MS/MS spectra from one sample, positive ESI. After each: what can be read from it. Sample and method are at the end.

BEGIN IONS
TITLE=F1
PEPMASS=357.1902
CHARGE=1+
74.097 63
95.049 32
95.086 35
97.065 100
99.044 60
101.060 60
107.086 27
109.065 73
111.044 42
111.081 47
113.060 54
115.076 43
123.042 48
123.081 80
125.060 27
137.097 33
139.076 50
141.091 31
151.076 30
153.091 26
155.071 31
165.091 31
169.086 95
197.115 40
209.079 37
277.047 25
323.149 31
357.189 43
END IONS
Best ion formula, uncertain: C18H29O7+. Another ion of the same compound would help confirm this. Confidence 0.68. Observed at 3.0 min.
Assigned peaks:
95.049 C6H7O+
95.086 C7H11+
97.065 C6H9O+
99.044 C5H7O2+
101.060 C5H9O2+
107.086 C8H11+
109.065 C7H9O+
111.044 C6H7O2+
111.081 C7H11O+
113.060 C6H9O2+
115.076 C6H11O2+
125.060 C7H9O2+
139.076 C8H11O2+
141.091 C8H13O2+
151.076 C9H11O2+
153.091 C9H13O2+
155.071 C8H11O3+
165.091 C10H13O2+
169.086 C9H13O3+
323.149 C17H23O6+ loss of CH6O
357.189 C18H29O7+ precursor

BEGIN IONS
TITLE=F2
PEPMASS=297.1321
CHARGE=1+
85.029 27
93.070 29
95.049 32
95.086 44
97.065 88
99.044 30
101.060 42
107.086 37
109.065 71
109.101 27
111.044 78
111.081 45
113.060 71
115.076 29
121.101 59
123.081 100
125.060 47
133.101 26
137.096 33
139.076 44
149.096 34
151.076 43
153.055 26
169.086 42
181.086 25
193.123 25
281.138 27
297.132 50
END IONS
Best ion formula, uncertain: C13H22NaO6+. Another ion of the same compound would help confirm this. Confidence 0.79. Observed at 3.1 min.
Assigned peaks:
85.029 C4H5O2+
93.070 C7H9+
95.049 C6H7O+
95.086 C7H11+
97.065 C6H9O+
99.044 C5H7O2+
101.060 C5H9O2+
107.086 C8H11+
109.065 C7H9O+
109.101 C8H13+
111.044 C6H7O2+
111.081 C7H11O+
113.060 C6H9O2+
115.076 C6H11O2+
125.060 C7H9O2+
133.101 C10H13+
139.076 C8H11O2+
149.096 C10H13O+
151.076 C9H11O2+
153.055 C8H9O3+
169.086 C9H13O3+
181.086 C10H13O3+
193.123 C12H17O2+
297.132 C13H22NaO6+ precursor

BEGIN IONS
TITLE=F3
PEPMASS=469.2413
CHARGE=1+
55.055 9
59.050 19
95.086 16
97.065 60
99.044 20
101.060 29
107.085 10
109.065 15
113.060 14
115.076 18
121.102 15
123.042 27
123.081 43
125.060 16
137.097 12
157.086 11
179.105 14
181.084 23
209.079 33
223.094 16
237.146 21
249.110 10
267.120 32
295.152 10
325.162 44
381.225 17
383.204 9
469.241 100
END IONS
Low-mass fragments fit 157.086 C8H13O3+, 125.060 C7H9O2+, 115.076 C6H11O2+, 113.060 C6H9O2+, 109.065 C7H9O+, 107.085 C8H11+, 101.060 C5H9O2+, 99.044 C5H7O2+, 97.065 C6H9O+, 95.086 C7H11+, 59.050 C3H7O+, 55.055 C4H7+. Formula: undetermined. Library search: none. Observed at 3.1 min.

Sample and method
Sample origin: Mus musculus
MS platform: Q Exactive
Sample: treatment: mono-colonized with Bacteroides dorei; material: feces
Study: Mono-Colonized GF Reporter Mice
